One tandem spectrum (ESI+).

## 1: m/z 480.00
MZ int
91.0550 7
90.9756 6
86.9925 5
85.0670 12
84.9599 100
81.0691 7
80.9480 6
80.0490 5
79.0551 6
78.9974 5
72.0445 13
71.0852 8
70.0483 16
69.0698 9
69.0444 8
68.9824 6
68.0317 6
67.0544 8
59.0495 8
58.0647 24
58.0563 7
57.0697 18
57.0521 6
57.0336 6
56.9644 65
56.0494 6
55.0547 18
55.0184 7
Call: Low-mass fragments fit 72.0445 C3H6NO+, 71.0852 C5H11+, 69.0698 C5H9+, 69.0444 C3H5N2+, 67.0544 C5H7+, 59.0495 C3H7O+, 57.0697 C4H9+, 57.0336 C3H5O+, 56.0494 C3H6N+, 55.0547 C4H7+, 55.0184 C3H3O+. RT = 2.5 min

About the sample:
Study organism: Water
Study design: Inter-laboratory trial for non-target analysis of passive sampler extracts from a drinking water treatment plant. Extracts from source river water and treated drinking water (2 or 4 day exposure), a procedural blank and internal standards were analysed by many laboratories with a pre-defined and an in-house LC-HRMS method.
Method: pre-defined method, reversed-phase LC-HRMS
Material: river water passive sampler extract
Repository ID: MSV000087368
